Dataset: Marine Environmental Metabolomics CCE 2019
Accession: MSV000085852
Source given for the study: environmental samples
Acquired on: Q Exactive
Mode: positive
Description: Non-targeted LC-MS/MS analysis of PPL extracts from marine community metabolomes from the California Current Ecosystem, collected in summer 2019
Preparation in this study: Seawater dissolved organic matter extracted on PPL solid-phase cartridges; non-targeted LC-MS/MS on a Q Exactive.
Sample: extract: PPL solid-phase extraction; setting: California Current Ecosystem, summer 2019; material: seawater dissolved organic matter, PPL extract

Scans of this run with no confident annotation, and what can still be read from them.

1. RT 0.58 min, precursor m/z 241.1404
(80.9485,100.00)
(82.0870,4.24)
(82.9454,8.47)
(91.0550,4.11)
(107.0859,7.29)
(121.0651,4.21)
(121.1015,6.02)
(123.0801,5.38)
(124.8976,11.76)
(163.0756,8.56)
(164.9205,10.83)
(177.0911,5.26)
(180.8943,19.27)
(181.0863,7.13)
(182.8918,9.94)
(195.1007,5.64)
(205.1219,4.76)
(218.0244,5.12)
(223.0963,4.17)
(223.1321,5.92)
Not annotated.

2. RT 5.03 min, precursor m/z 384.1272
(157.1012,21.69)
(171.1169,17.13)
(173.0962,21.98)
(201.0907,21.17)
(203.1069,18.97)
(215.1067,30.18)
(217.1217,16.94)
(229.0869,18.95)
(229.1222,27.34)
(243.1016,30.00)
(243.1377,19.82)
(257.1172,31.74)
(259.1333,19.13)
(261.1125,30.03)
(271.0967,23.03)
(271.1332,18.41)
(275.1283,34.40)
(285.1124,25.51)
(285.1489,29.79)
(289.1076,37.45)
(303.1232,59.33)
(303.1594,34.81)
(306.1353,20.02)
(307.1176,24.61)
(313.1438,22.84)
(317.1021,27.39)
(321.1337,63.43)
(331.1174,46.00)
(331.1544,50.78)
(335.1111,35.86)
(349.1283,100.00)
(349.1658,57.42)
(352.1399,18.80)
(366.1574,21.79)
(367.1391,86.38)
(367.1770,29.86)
By mass alone: 171.1169 C13H15+.

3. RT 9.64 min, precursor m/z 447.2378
(81.0705,73.15) "C6H9+"
(93.0705,74.10) "C7H9+"
(95.0495,79.93) "C6H7O+"
(95.0859,95.39) "C7H11+"
(105.0703,85.15) "C8H9+"
(107.0860,96.47) "C8H11+"
(109.0653,93.29) "C7H9O+"
(109.1016,54.37) "C8H13+"
(119.0856,100.00) "C9H11+"
(121.0651,54.68) "C8H9O+"
(121.1015,77.63) "C9H13+"
(123.0808,62.78) "C8H11O+"
(131.0857,60.88) "C10H11+"
(133.1012,78.85) "C10H13+"
(135.0804,75.53) "C9H11O+"
(137.0964,56.58) "C9H13O+"
(143.0853,61.86) "C11H11+"
(145.1013,79.39)
(157.1012,66.81)
(159.0805,75.19) "C11H11O+"
(159.1169,66.78) "C12H15+"
(161.0961,62.98) "C11H13O+"
(163.0755,53.69) "C10H11O2+"
(171.1167,67.63) "C13H15+"
(173.0957,79.66)
(175.1122,52.85) "C12H15O+"
(183.1170,53.93) "C14H15+"
(191.1070,62.34) "C12H15O2+"
(197.1328,67.39) "C15H17+"
(211.1117,62.03) "C15H15O+"
(229.1223,53.19) "C15H17O2+"
(295.1693,53.69) "C20H23O2+"
(337.1798,54.20) "C22H25O3+"
(369.2070,54.54) "C23H29O4+ (loss of C2H6O3)"
(397.2006,64.03) "C24H29O5+ (loss of CH6O2)"
(415.2151,52.92)
Likely formula C25H34O7 ([M+H]+, ion C25H35O7+). Confidence 0.83.
Possible structures for C25H34O7 [M+H]+ (probability): Atranone B, COC1=C(C(C)C)C2CC=C(C)C3OC(C)(O)C4C(=O)OC(=C(C)CCC2(C)OC1=O)C34: 0.15; Atranone U, COC1(C)OC2C(C)=CCC3=C(C(C)C)C(O)C(=O)OC3(C)CCC(C)=C3OC(=O)C1C32: 0.09; C=C1C2CCC3(C)C(C(C)=O)OC(=O)CC13OC1CC(=O)C(C)(C)C(CC(=O)OC)C12C: 0.07; none of these: 0.69

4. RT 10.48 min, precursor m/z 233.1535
(81.0704,8.34) "C6H9+"
(91.0547,6.13) "C7H7+"
(93.0701,6.72) "C7H9+"
(95.0860,8.57) "C7H11+"
(105.0701,9.23) "C8H9+"
(107.0858,11.35) "C8H11+"
(109.0288,40.26) "C6H5O2+"
(109.1013,8.57) "C8H13+"
(117.0703,5.21) "C9H9+"
(119.0857,11.11) "C9H11+"
(121.0650,14.45) "C8H9O+"
(121.1012,10.88) "C9H13+"
(123.1172,6.99) "C9H15+"
(131.0856,16.82) "C10H11+"
(133.1013,7.30) "C10H13+"
(135.0807,7.36) "C9H11O+ (loss of C6H10O)"
(135.1169,6.16) "C10H15+ (loss of C5H6O2)"
(137.0959,5.43) "C9H13O+ (loss of C6H8O)"
(145.1011,20.23)
(147.1170,6.79) "C11H15+ (loss of C4H6O2)"
(149.0962,13.09) "C10H13O+ (loss of C5H8O)"
(159.0809,9.51) "C11H11O+ (loss of C4H10O)"
(159.1171,23.16) "C12H15+ (loss of C3H6O2)"
(173.0961,10.77)
(173.1325,88.18) "C13H17+ (loss of C2H4O2)"
(175.1114,7.70) "C12H15O+ (loss of C3H6O)"
(177.0909,22.28) "C11H13O2+ (loss of C4H8)"
(177.1272,11.11) "C12H17O+ (loss of C3H4O)"
(187.1483,9.34) "C14H19+ (loss of CH2O2)"
(191.1065,5.23) "C12H15O2+ (loss of C3H6)"
(191.1429,14.55) "C13H19O+ (loss of C2H2O)"
(201.1270,15.84) "C14H17O+ (loss of CH4O)"
(215.1065,5.19)
(215.1428,10.73) "C15H19O+ (loss of H2O)"
(215.1795,9.38)
(233.1535,100.00) "C15H21O2+ precursor"
Ion formula C15H21O2+; adduct and structure open. A better scan would help confirm this. Confidence 0.98.
